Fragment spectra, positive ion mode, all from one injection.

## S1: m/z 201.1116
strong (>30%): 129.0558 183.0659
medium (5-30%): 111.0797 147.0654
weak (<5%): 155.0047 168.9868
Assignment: Ion formula probably C10H17O4+. A better scan would help confirm this. Eluted at 7.6 min.
Peak formulas, by exact mass: 147.0654 C6H11O4+ (C4H6 lost) | 129.0558 C6H9O3+ (C4H8O lost) | 111.0797 C7H11O+ (C3H6O3 lost)

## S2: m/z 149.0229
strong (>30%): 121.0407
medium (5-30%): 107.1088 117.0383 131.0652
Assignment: Ion formula probably C8H5O3+. A better scan would help confirm this. Much of the strong signal is not assigned to this ion. Eluted at 7.6 min.

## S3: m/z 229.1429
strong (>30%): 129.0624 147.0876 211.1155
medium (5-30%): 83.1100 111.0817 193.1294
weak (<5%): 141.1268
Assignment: Ion formula probably C12H21O4+. A better scan would help confirm this. Much of the strong signal is not assigned to this ion. Eluted at 7.6 min.

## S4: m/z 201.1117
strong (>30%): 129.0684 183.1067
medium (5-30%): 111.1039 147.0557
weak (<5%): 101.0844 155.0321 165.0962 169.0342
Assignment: Ion formula probably C10H17O4+. A better scan would help confirm this. Much of the strong signal is not assigned to this ion. Eluted at 7.6 min.

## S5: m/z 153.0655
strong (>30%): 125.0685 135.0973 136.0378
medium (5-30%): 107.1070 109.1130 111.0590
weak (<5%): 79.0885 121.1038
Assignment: [M+H]+ of C7H8N2O2; a weak lead is N1-Methyl-4-pyridone-3-carboxamide, Cn1ccc(=O)c(C(N)=O)c1 or something close to it. Eluted at 7.6 min.
Possible structures for C7H8N2O2 [M+H]+ (probability): N1-Methyl-4-pyridone-3-carboxamide, Cn1ccc(=O)c(C(N)=O)c1: 39% | something else: 61%
Peak formulas, by exact mass: 136.0378 C7H6NO2+ (NH3 lost)

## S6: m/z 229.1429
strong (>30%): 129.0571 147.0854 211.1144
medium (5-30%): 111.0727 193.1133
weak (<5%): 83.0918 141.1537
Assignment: Ion formula probably C12H21O4+. A better scan would help confirm this. Much of the strong signal is not assigned to this ion. Eluted at 7.6 min.

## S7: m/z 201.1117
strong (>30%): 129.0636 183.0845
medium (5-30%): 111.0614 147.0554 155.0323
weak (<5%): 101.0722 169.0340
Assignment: Ion formula probably C10H17O4+. A better scan would help confirm this. Much of the strong signal is not assigned to this ion. Eluted at 7.6 min.

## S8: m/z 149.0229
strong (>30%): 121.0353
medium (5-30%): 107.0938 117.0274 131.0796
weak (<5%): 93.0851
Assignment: Ion formula probably C8H5O3+. A better scan would help confirm this. Much of the strong signal is not assigned to this ion. Eluted at 7.6 min.

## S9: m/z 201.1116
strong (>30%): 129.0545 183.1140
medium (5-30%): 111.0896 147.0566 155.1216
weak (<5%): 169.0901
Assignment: Ion formula probably C10H17O4+. A better scan would help confirm this. Much of the strong signal is not assigned to this ion. Eluted at 7.6 min.

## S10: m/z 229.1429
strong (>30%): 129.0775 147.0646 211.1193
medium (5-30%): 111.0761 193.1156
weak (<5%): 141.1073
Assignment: Ion formula probably C12H21O4+. A better scan would help confirm this. Much of the strong signal is not assigned to this ion. Eluted at 7.6 min.

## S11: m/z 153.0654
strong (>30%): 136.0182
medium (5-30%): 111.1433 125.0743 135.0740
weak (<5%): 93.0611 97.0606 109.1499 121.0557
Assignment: Ion formula probably C7H9N2O2+. A better scan would help confirm this. Much of the strong signal is not assigned to this ion. Eluted at 7.6 min.

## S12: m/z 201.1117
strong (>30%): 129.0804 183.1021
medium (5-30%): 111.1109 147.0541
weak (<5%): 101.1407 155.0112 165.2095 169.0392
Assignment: Ion formula probably C10H17O4+. A better scan would help confirm this. Much of the strong signal is not assigned to this ion. Eluted at 7.7 min.

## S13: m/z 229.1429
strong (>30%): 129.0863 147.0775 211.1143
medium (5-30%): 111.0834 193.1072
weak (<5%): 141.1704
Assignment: Ion formula probably C12H21O4+. A better scan would help confirm this. Much of the strong signal is not assigned to this ion. Eluted at 7.7 min.

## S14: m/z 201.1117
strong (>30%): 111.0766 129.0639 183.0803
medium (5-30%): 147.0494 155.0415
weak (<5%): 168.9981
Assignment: Ion formula probably C10H17O4+. A better scan would help confirm this. Much of the strong signal is not assigned to this ion. Eluted at 7.7 min.

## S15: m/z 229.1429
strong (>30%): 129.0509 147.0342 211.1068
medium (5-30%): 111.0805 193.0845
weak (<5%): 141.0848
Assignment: Ion formula probably C12H21O4+. A better scan would help confirm this. Much of the strong signal is not assigned to this ion. Eluted at 7.7 min.

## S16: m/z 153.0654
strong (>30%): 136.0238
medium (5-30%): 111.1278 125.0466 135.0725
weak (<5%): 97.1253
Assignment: Ion formula probably C7H9N2O2+. A better scan would help confirm this. Much of the strong signal is not assigned to this ion. Eluted at 7.7 min.

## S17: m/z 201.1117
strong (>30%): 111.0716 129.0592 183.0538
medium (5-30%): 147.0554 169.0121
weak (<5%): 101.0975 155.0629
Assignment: Ion formula probably C10H17O4+. A better scan would help confirm this. Much of the strong signal is not assigned to this ion. Eluted at 7.7 min.

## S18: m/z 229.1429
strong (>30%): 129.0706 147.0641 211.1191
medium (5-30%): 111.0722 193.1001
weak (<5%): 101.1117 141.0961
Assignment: Ion formula probably C12H21O4+. A better scan would help confirm this. Much of the strong signal is not assigned to this ion. Eluted at 7.7 min.

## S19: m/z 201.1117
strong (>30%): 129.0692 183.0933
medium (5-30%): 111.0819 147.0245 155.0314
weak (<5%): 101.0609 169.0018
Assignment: Ion formula probably C10H17O4+. A better scan would help confirm this. Eluted at 7.7 min.
Peak formulas, by exact mass: 129.0692 C10H9+ (H8O4 lost) | 111.0819 C7H11O+ (C3H6O3 lost) | 101.0609 C5H9O2+ (C5H8O2 lost)

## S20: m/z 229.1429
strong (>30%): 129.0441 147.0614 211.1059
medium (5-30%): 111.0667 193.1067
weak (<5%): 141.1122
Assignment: Composition C12H21O4+; not identified further. A better scan would help confirm this. Much of the strong signal is not assigned to this ion. Eluted at 7.7 min.

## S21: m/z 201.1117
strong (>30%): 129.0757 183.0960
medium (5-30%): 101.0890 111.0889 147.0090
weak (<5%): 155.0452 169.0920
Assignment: Ion formula probably C10H17O4+. A better scan would help confirm this. Much of the strong signal is not assigned to this ion. Eluted at 7.7 min.

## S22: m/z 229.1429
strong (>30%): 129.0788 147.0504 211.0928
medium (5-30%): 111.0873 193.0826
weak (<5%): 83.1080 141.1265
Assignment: Composition C12H21O4+; not identified further. A better scan would help confirm this. Much of the strong signal is not assigned to this ion. Eluted at 7.7 min.

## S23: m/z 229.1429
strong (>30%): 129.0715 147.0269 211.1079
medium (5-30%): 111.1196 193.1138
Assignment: Composition C12H21O4+; not identified further. A better scan would help confirm this. Much of the strong signal is not assigned to this ion. Eluted at 7.8 min.

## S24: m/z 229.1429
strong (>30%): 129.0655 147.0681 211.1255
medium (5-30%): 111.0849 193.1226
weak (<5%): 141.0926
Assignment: Ion C12H21O4+, likely [M+H]+ of C12H20O4; structure open. Much of the strong signal is not assigned to this ion. Eluted at 7.8 min.

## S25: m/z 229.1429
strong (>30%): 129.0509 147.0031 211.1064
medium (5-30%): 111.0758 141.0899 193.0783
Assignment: Ion formula probably C12H21O4+. A better scan would help confirm this. Much of the strong signal is not assigned to this ion. Eluted at 7.8 min.

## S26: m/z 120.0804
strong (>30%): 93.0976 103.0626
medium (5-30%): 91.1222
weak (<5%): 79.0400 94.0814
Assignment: Ion formula probably C8H10N+. A better scan would help confirm this. Much of the strong signal is not assigned to this ion. Eluted at 7.8 min.

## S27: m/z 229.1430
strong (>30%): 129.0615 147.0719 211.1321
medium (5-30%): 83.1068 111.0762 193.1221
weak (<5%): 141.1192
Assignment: Ion C12H21O4+, likely [M+H]+ of C12H20O4; structure open. Eluted at 7.8 min.
Peak formulas, by exact mass: 211.1321 C12H19O3+ (H2O lost) | 193.1221 C12H17O2+ (2 H2O lost)

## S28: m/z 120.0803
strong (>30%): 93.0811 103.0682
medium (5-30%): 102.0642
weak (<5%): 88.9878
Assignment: Ion formula probably C8H10N+. A better scan would help confirm this. Much of the strong signal is not assigned to this ion. Eluted at 7.8 min.

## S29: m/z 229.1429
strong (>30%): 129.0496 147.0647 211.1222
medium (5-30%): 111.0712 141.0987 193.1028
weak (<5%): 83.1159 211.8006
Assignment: Ion formula probably C12H21O4+. A better scan would help confirm this. Much of the strong signal is not assigned to this ion. Eluted at 7.8 min.

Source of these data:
Organism: Homo sapiens
Mass spectrometer: LTQ Orbitrap Velos (Thermo Scientific)
This injection: material: maternal plasma
Project: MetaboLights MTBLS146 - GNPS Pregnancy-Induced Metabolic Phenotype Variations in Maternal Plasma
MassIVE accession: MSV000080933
